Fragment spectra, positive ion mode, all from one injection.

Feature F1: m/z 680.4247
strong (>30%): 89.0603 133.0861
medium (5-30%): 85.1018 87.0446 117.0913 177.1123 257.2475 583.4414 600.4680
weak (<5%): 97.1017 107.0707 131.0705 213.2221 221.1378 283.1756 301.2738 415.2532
Tentatively CCCCCCCCCCCCOCCOCCOCCOCCOCCOCCOCCOCCOCCOS(=O)(=O)O or a related isomer (C30H62O13S, [M+NH4]+). Class: Organic sulfuric acids and derivatives. Estimated probability 0.55. RT 11.6 min.
Candidates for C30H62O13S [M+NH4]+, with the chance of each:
- CCCCCCCCCCCCOCCOCCOCCOCCOCCOCCOCCOCCOCCOS(=O)(=O)O: 0.55
- none of these: 0.45
Assigned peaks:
- 583.4414 C30H63O10+ (H3NO3S lost)
- 301.2738 C18H37O3+
- 257.2475 C16H33O2+
- 177.1123 C8H17O4+
- 117.0913 C6H13O2+
- 89.0603 C4H9O2+
- 87.0446 C4H7O2+
- 85.1018 C6H13+

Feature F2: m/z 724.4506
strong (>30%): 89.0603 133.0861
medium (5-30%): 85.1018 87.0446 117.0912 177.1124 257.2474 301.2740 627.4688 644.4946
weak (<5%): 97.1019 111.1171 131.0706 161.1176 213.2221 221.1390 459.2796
Tentatively CCCCCCCCCCCCOCCOCCOCCOCCOCCOCCOCCOCCOCCOCCOS(=O)(=O)O or a related isomer (C32H66O14S, [M+NH4]+). Estimated probability 0.66. RT 11.7 min.
Candidates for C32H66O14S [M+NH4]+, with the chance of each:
- CCCCCCCCCCCCOCCOCCOCCOCCOCCOCCOCCOCCOCCOCCOS(=O)(=O)O: 0.66
- none of these: 0.34
Assigned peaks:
- 627.4688 C32H67O11+ (H3NO3S lost)
- 459.2796 C20H43O11+
- 301.2740 C18H37O3+
- 257.2474 C16H33O2+
- 177.1124 C8H17O4+
- 117.0912 C6H13O2+
- 89.0603 C4H9O2+
- 87.0446 C4H7O2+
- 85.1018 C6H13+

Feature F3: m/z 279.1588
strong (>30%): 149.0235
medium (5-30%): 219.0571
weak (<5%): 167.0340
Ion C16H23O4+, likely [M+H]+ of C16H22O4; structure open. Estimated probability 0.83. RT 11.8 min.
Candidates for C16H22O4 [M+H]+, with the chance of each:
- Diisobutyl phthalate, CC(C)COC(=O)c1ccccc1C(=O)OCC(C)C: 0.26
- Dibutyl phthalate, CCCCOC(=O)c1ccccc1C(=O)OCCCC: 0.06
- Octyl hydrogen phthalate, CCCCCCCCOC(=O)c1ccccc1C(=O)O: 0.04
- none of these: 0.64
Assigned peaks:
- 149.0235 C8H5O3+

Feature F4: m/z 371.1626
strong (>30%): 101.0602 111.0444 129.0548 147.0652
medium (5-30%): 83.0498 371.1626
Reads as siloxane background ion. This scan alone may not settle the call. Estimated probability 0.93. RT 11.8 min.

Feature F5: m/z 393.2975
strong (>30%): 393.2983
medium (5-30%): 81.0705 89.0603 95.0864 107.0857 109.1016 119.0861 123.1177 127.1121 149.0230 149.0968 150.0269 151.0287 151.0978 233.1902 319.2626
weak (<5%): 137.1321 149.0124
Tentative composition C22H42NaO4+. Estimated probability 0.67. RT 11.8 min.
Assigned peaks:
- 393.2983 precursor
- 319.2626 C19H36NaO2+ (C3H6O2 lost)
- 151.0978 C6H15O4+
- 149.0968 C10H13O+
- 137.1321 C10H17+
- 127.1121 C8H15O+
- 123.1177 C9H15+
- 119.0861 C9H11+
- 109.1016 C8H13+
- 107.0857 C8H11+
- 95.0864 C7H11+
- 81.0705 C6H9+

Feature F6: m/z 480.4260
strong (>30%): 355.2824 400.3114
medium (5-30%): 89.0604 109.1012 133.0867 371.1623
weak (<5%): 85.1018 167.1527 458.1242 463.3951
Ion formula C26H58NO6+; adduct and structure open. This scan alone may not settle the call. Much of the strong signal is not assigned to this ion. RT 11.8 min.

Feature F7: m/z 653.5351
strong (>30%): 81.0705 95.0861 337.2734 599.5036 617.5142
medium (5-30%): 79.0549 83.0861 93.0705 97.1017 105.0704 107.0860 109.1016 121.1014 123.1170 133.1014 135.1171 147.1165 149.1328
Tentative composition C39H73O7+. RT 11.8 min.
Assigned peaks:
- 617.5142 C39H69O5+ (2 H2O lost)
- 599.5036 C39H67O4+ (3 H2O lost)
- 149.1328 C11H17+
- 147.1165 C11H15+
- 135.1171 C10H15+
- 123.1170 C9H15+
- 121.1014 C9H13+
- 109.1016 C8H13+
- 107.0860 C8H11+
- 105.0704 C8H9+
- 97.1017 C7H13+
- 95.0861 C7H11+
- 93.0705 C7H9+
- 83.0861 C6H11+
- 81.0705 C6H9+
- 79.0549 C6H7+

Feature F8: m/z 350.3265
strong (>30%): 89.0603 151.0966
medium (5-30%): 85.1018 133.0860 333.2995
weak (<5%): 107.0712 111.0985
Tentatively 2-[2-(2-tridecoxyethoxy)ethoxy]ethanol, CCCCCCCCCCCCCOCCOCCOCCO or a related isomer (C19H40O4, [M+NH4]+). Estimated probability 0.52. RT 11.8 min.
Candidates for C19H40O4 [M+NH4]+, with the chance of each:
- 2-[2-(2-tridecoxyethoxy)ethoxy]ethanol, CCCCCCCCCCCCCOCCOCCOCCO: 0.34
- 2-[2-[2-(11-methyldodecoxy)ethoxy]ethoxy]ethanol, CC(C)CCCCCCCCCCOCCOCCOCCO: 0.07
- none of these: 0.59
Assigned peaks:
- 151.0966 C6H15O4+
- 107.0712 C4H11O3+
- 85.1018 C6H13+

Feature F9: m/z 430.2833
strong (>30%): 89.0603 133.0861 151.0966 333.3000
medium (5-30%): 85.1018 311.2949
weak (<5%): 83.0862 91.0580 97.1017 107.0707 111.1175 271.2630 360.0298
[M+NH4]+ of C19H40O7S; probably 2-[2-(2-tridecoxyethoxy)ethoxy]ethyl hydrogen sulfate, CCCCCCCCCCCCCOCCOCCOCCOS(=O)(=O)O or a near isomer. Estimated probability 0.73. RT 11.8 min.
Candidates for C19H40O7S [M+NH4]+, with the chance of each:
- 2-[2-(2-tridecoxyethoxy)ethoxy]ethyl hydrogen sulfate, CCCCCCCCCCCCCOCCOCCOCCOS(=O)(=O)O: 0.73
- none of these: 0.27
Assigned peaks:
- 333.3000 C19H41O4+ (H3NO3S lost)
- 151.0966 C6H15O4+
- 107.0707 C4H11O3+
- 89.0603 C4H9O2+
- 85.1018 C6H13+

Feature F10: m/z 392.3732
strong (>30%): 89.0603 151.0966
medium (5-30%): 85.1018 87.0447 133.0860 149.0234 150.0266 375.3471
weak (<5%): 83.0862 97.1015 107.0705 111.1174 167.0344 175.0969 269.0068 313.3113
[M+NH4]+ of C22H46O4; probably 2-[2-(2-hexadecoxyethoxy)ethoxy]ethanol, CCCCCCCCCCCCCCCCOCCOCCOCCO or a near isomer. Estimated probability 0.70. RT 11.9 min.
Candidates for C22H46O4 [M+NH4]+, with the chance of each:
- 2-[2-(2-hexadecoxyethoxy)ethoxy]ethanol, CCCCCCCCCCCCCCCCOCCOCCOCCO: 0.70
- none of these: 0.30
Assigned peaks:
- 375.3471 C22H47O4+ (NH3 lost)
- 151.0966 C6H15O4+
- 107.0705 C4H11O3+
- 87.0447 C4H7O2+
- 85.1018 C6H13+

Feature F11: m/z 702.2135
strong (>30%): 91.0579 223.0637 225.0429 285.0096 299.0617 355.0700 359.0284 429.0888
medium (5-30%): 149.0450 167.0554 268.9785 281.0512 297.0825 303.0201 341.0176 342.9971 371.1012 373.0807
Reads as siloxane background ion. Estimated probability 0.95. RT 11.9 min.

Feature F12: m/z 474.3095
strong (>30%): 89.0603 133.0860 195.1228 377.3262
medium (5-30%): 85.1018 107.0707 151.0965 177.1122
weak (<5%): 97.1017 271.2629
Tentatively CCCCCCCCCCCCCOCCOCCOCCOCCOS(=O)(=O)O or a related isomer (C21H44O8S, [M+NH4]+). Estimated probability 0.63. RT 11.9 min.
Candidates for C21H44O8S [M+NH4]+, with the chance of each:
- CCCCCCCCCCCCCOCCOCCOCCOCCOS(=O)(=O)O: 0.63
- none of these: 0.37
Assigned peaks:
- 377.3262 C21H45O5+ (H3NO3S lost)
- 195.1228 C8H19O5+
- 177.1122 C8H17O4+
- 151.0965 C6H15O4+
- 107.0707 C4H11O3+
- 89.0603 C4H9O2+
- 85.1018 C6H13+

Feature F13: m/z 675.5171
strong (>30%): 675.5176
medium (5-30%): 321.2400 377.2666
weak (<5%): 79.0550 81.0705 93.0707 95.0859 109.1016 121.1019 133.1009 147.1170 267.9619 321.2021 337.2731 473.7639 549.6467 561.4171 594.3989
Tentative composition C39H72NaO7+. RT 11.9 min.
Assigned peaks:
- 675.5176 precursor
- 377.2666 C21H38NaO4+
- 337.2731 C19H38NaO3+
- 321.2400 C18H34NaO3+
- 109.1016 C8H13+
- 95.0859 C7H11+
- 93.0707 C7H9+
- 81.0705 C6H9+

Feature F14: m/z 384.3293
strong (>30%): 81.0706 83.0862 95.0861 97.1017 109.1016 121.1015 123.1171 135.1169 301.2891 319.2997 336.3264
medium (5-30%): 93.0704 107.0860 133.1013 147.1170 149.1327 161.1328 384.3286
Ion C23H46NOS+, likely [M+H]+ of C23H45NOS; structure open. Estimated probability 0.85. RT 11.9 min.
Assigned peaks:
- 384.3286 precursor
- 336.3264 C22H42NO+ (CH4S lost)
- 319.2997 C22H39O+ (CH7NS lost)
- 301.2891 C22H37+ (CH9NOS lost)
- 161.1328 C12H17+
- 149.1327 C11H17+
- 147.1170 C11H15+
- 135.1169 C10H15+
- 123.1171 C9H15+
- 121.1015 C9H13+
- 109.1016 C8H13+
- 107.0860 C8H11+
- 97.1017 C7H13+
- 95.0861 C7H11+
- 93.0704 C7H9+
- 83.0862 C6H11+
- 81.0706 C6H9+

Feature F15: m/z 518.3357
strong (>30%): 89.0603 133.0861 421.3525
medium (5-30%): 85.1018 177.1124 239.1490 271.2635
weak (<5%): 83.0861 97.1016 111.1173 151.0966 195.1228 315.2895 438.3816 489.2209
[M+NH4]+ of C23H48O9S; probably CCCCCCCCCCCCCOCCOCCOCCOCCOCCOS(=O)(=O)O or a near isomer. Estimated probability 0.70. RT 12.0 min.
Candidates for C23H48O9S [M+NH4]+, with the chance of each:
- CCCCCCCCCCCCCOCCOCCOCCOCCOCCOS(=O)(=O)O: 0.70
- none of these: 0.30
Assigned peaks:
- 421.3525 C23H49O6+ (H3NO3S lost)
- 271.2635 C17H35O2+
- 239.1490 C10H23O6+
- 177.1124 C8H17O4+
- 151.0966 C6H15O4+
- 89.0603 C4H9O2+
- 85.1018 C6H13+

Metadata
Source given for the study: environmental samples
MS platform: Q Exactive
Preparation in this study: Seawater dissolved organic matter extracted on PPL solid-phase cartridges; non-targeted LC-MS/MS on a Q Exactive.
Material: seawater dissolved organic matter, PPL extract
Extract: PPL solid-phase extraction
Setting: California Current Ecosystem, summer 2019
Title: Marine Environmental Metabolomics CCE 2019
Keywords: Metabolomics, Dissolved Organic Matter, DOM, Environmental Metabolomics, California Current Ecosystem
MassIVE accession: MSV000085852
